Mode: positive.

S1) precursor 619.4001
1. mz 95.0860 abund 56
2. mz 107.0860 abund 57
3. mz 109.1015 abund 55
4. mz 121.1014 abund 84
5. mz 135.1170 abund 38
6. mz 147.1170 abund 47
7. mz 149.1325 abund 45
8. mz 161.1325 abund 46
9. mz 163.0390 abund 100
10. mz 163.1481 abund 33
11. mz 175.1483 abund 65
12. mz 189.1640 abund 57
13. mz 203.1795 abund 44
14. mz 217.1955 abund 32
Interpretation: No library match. No formula scored well. Small ions: 163.1481 C12H19+, 161.1325 C12H17+, 109.1015 C8H13+, 107.0860 C8H11+, 95.0860 C7H11+. It comes off at 344 s.

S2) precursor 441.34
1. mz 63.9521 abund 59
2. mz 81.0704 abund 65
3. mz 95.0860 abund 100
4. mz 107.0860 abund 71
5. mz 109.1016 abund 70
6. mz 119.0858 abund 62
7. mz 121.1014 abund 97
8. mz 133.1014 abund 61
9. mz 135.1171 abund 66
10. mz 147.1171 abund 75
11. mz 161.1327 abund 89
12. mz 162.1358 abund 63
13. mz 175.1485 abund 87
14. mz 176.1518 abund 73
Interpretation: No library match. No formula scored well. Small ions: 161.1327 C12H17+, 119.0858 C9H11+, 109.1016 C8H13+, 107.0860 C8H11+, 95.0860 C7H11+, 81.0704 C6H9+. It comes off at 344 s.

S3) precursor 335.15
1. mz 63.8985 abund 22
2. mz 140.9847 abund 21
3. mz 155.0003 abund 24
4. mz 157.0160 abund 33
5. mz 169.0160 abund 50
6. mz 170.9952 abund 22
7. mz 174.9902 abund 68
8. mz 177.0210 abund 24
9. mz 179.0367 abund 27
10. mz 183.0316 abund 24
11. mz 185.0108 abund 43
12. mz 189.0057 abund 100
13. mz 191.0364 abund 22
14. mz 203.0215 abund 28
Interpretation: Probably not a sample metabolite as such: nickel adduct ion, NiC16H27N3O+. It comes off at 346 s.

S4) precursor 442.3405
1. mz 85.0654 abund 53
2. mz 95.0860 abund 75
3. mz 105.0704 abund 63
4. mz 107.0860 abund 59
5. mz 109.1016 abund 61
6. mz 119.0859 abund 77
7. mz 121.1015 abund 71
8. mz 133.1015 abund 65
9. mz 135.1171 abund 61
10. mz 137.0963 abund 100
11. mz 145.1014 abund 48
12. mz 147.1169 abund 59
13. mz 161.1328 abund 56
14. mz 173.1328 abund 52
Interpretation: Ion formula probably C29H45O3+. The selected precursor is its M+1 isotope peak. It comes off at 346 s.

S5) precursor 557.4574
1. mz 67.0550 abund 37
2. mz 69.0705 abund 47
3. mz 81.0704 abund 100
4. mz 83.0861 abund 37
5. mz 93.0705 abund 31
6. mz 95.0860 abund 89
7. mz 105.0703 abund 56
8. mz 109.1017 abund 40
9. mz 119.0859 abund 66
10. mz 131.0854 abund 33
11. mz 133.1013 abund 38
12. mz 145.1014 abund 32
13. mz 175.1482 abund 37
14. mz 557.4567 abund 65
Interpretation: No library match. No formula scored well. Small ions: 145.1014 C11H13+, 131.0854 C10H11+, 119.0859 C9H11+, 109.1017 C8H13+, 105.0703 C8H9+, 95.0860 C7H11+, 93.0705 C7H9+, 83.0861 C6H11+, 81.0704 C6H9+, 69.0705 C5H9+. It comes off at 346 s.

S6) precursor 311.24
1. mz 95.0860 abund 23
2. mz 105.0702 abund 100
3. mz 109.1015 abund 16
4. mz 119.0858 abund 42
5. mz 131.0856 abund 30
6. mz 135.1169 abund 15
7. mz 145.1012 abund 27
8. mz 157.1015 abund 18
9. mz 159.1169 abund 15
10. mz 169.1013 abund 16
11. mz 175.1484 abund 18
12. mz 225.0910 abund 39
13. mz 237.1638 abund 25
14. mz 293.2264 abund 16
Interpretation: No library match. No formula scored well. Small ions: 109.1015 C8H13+, 105.0702 C8H9+, 95.0860 C7H11+. It comes off at 346 s.

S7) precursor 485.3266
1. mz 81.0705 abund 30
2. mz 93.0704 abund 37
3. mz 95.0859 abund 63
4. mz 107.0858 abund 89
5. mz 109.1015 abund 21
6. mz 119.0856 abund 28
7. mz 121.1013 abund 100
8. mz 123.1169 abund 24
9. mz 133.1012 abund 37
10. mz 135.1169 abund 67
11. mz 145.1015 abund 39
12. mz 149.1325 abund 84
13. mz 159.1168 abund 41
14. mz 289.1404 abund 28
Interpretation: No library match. No formula scored well. Small ions: 159.1168 C12H15+, 145.1015 C11H13+, 119.0856 C9H11+, 109.1015 C8H13+, 107.0858 C8H11+, 95.0859 C7H11+, 93.0704 C7H9+, 81.0705 C6H9+. It comes off at 348 s.

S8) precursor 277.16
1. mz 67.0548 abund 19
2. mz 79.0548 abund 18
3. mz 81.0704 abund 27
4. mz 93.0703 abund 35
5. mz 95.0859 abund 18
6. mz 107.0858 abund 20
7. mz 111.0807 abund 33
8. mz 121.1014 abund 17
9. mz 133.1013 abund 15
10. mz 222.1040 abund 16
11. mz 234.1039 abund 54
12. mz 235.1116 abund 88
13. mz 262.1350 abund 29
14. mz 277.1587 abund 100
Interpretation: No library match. No formula scored well. Small ions: 111.0807 C7H11O+, 107.0858 C8H11+, 95.0859 C7H11+, 93.0703 C7H9+, 81.0704 C6H9+, 79.0548 C6H7+, 67.0548 C5H7+. It comes off at 349 s.

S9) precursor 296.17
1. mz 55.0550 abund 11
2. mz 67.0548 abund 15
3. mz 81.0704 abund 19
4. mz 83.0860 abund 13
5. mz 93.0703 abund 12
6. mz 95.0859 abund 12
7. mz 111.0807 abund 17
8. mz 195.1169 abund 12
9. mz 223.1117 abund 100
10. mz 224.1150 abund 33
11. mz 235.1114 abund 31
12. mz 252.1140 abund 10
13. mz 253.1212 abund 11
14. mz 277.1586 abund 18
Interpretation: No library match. No formula scored well. Small ions: 111.0807 C7H11O+, 95.0859 C7H11+, 93.0703 C7H9+, 83.0860 C6H11+, 81.0704 C6H9+, 67.0548 C5H7+, 55.0550 C4H7+. It comes off at 349 s.

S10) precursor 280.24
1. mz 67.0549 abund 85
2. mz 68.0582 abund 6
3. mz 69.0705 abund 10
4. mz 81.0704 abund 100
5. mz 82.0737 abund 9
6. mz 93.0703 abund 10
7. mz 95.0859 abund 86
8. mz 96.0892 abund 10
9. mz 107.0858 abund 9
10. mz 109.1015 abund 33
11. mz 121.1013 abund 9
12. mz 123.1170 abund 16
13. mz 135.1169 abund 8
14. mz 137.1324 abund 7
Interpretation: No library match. No formula scored well. Small ions: 137.1324 C10H17+, 109.1015 C8H13+, 107.0858 C8H11+, 95.0859 C7H11+, 93.0703 C7H9+, 81.0704 C6H9+, 69.0705 C5H9+, 67.0549 C5H7+. It comes off at 349 s.

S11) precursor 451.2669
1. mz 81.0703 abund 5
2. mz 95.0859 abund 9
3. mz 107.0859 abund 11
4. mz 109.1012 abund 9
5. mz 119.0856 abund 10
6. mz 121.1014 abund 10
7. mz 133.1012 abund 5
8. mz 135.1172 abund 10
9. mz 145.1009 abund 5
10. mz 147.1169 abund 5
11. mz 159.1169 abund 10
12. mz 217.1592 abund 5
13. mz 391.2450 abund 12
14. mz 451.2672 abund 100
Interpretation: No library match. No formula scored well. Small ions: 159.1169 C12H15+, 145.1009 C11H13+, 119.0856 C9H11+, 109.1012 C8H13+, 107.0859 C8H11+, 95.0859 C7H11+, 81.0703 C6H9+. It comes off at 350 s.

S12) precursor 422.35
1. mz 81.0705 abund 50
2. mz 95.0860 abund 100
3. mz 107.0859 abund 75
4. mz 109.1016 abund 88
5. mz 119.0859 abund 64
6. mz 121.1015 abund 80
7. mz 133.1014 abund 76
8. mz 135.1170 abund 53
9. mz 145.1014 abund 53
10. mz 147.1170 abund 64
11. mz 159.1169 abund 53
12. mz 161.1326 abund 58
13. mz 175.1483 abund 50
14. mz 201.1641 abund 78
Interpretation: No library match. No formula scored well. Small ions: 161.1326 C12H17+, 159.1169 C12H15+, 145.1014 C11H13+, 119.0859 C9H11+, 109.1016 C8H13+, 107.0859 C8H11+, 95.0860 C7H11+, 81.0705 C6H9+. It comes off at 350 s.

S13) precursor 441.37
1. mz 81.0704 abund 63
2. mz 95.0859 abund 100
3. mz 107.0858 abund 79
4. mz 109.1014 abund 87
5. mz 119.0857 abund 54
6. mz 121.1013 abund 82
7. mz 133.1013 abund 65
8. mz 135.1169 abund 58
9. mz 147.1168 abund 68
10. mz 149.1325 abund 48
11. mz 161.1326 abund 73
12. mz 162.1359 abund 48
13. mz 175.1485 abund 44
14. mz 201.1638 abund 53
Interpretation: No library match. No formula scored well. Small ions: 161.1326 C12H17+, 119.0857 C9H11+, 109.1014 C8H13+, 107.0858 C8H11+, 95.0859 C7H11+, 81.0704 C6H9+. It comes off at 350 s.

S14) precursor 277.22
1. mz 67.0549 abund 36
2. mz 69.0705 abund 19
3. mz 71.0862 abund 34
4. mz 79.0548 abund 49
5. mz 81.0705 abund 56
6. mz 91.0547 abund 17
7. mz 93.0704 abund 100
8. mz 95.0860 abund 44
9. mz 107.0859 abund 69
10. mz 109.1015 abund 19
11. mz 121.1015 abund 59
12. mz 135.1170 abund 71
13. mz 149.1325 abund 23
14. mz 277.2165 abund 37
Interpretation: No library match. No formula scored well. Small ions: 71.0862 C5H11+, 69.0705 C5H9+, 67.0549 C5H7+. It comes off at 351 s.

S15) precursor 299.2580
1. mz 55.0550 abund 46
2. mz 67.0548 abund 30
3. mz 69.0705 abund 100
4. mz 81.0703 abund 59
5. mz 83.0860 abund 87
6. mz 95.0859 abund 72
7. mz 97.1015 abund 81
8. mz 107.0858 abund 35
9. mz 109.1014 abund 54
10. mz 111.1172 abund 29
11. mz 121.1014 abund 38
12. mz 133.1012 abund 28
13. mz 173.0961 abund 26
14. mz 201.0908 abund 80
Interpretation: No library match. No formula scored well. Small ions: 111.1172 C8H15+, 109.1014 C8H13+, 97.1015 C7H13+, 95.0859 C7H11+, 83.0860 C6H11+, 81.0703 C6H9+, 69.0705 C5H9+, 67.0548 C5H7+. It comes off at 352 s.

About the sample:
Organism or sample type: Euphorbiaceae
Mass spectrometer: Q-Exactive Plus
Preparation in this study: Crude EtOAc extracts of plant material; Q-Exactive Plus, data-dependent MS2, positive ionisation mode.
Setting: New Caledonia
Extract: ethyl acetate
Material: plant crude extract
Method: Q-Exactive Plus, ddMS2, positive mode
Dataset: New Caledonian Euphorbiaceae part1
Tags: euphorbiaceae, new-caledonia
MassIVE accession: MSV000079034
